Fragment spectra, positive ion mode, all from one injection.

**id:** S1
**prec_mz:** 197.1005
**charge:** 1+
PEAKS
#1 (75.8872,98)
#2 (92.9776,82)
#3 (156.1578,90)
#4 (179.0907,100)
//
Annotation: Tentative composition C6H14N4NaO2+. Some main peaks are unassigned, so the spectrum may be mixed. It comes off at 13.1 min. CE 50.

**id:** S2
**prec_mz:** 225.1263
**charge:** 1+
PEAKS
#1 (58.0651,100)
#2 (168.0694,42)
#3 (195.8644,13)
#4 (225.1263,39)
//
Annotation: C8H21N2O3S+; most likely C8H20N2O3S as [M+H]+. No structure assigned. It comes off at 13.1 min. CE 50.
Peak assignments: m/z 58.0651 C3H8N+ | m/z 168.0694 C5H14NO3S+ (loss of C3H7N) | m/z 225.1263 C8H21N2O3S+ (precursor)

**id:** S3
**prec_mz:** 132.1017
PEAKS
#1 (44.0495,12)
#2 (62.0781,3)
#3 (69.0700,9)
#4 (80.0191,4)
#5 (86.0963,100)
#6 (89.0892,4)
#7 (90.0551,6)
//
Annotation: Likely Leucine, CC(C)CC(N)C(=O)O or a close isomer (C6H13NO2, [M+H]+). Likely class: Carboxylic acids and derivatives. It comes off at 13.1 min. CE 50.
Peak assignments: m/z 44.0495 C2H6N+ (loss of C4H8O2) | m/z 69.0700 C5H9+ (loss of CH5NO2) | m/z 86.0963 C5H12N+ (loss of CH2O2) | m/z 90.0551 C3H8NO2+ (loss of C3H6)
Possible structures for C6H13NO2 [M+H]+ (probability): 0.81 Leucine, CC(C)CC(N)C(=O)O | 0.19 something else

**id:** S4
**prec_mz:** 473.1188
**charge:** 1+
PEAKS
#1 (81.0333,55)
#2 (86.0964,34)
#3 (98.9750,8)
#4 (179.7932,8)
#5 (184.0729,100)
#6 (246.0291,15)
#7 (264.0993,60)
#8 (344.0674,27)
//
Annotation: C14H27N4O10P2+; most likely C14H26N4O10P2 as [M+H]+. No structure assigned. It comes off at 13.1 min. CE 50.
Peak assignments: m/z 81.0333 C5H5O+ | m/z 86.0964 C5H12N+ | m/z 184.0729 C5H15NO4P+ | m/z 264.0993 C10H19NO5P+ | m/z 344.0674 C13H18N2O5P2+•
Possible structures for C14H26N4O10P2 [M+H]+ (probability): 0.31 C[N+](C)(C)CCOP(=O)(O)OP(=O)([O-])OCC1OC(n2ccc(N)nc2=O)CC1O | 0.69 something else

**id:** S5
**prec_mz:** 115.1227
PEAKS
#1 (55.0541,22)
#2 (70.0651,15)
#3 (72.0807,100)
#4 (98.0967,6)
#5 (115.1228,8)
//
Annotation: C6H15N2+; most likely C6H14N2 as [M+H]+. No structure assigned. It comes off at 13.1 min. CE 50.
Peak assignments: m/z 55.0541 C4H7+ (loss of C2H8N2) | m/z 70.0651 C4H8N+ (loss of C2H7N) | m/z 72.0807 C4H10N+ (loss of C2H5N) | m/z 98.0967 C6H12N+ (loss of NH3) | m/z 115.1228 C6H15N2+ (precursor)
Possible structures for C6H14N2 [M+H]+ (probability): 0.05 2,4,5-trimethylimidazolidine, CC1NC(C)C(C)N1 | 0.04 2-methyl-1,3-diazepane, CC1NCCCCN1 | 0.04 N'-ethenylbutane-1,4-diamine, C=CNCCCCN | 0.03 2-(aziridin-1-yl)-2-methylpropan-1-amine, CC(C)(CN)N1CC1 | 0.84 something else

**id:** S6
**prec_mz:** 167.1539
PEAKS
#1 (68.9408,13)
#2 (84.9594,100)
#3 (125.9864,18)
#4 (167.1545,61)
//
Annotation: Tentative composition C10H19N2+. Some main peaks are unassigned, so the spectrum may be mixed. The spectrum may be mixed. It comes off at 13.1 min. CE 50.

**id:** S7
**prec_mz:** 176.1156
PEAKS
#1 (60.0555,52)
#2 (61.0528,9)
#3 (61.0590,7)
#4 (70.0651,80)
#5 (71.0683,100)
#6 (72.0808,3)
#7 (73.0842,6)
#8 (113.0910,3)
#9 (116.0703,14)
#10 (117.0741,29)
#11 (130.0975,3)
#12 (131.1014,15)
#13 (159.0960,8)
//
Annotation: Small ions: 116.0703 C5H10NO2+, 70.0651 C4H8N+. Possible markers: 70.0651 (proline immonium). The spectrum may be mixed. It comes off at 13.1 min. CE 50.

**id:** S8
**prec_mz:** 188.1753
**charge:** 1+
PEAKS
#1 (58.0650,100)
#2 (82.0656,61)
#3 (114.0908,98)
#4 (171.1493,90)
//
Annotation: C9H22N3O+; most likely C9H21N3O as [M+H]+. No structure assigned. It comes off at 13.1 min. CE 50.
Peak assignments: m/z 58.0650 C3H8N+ | m/z 82.0656 C5H8N+ | m/z 114.0908 C6H12NO+ (loss of C3H10N2) | m/z 171.1493 C9H19N2O+ (loss of NH3)
Possible structures for C9H21N3O [M+H]+ (probability): 0.09 N8-Acetylspermidine, CC(=O)NCCCCNCCCN | 0.04 N-[3-(3-aminopropylamino)propyl]propanamide, CCC(=O)NCCCNCCCN | 0.04 N1-Acetylspermidine, CC(=O)NCCCNCCCCN | 0.83 something else

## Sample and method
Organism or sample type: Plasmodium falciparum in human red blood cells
Acquired on: Thermo Orbitrap Exploris 240
Strain: PfD7-GFP
Dose: 41 µM
Time: 12 h
Health: infected
Material: red blood cells
Sample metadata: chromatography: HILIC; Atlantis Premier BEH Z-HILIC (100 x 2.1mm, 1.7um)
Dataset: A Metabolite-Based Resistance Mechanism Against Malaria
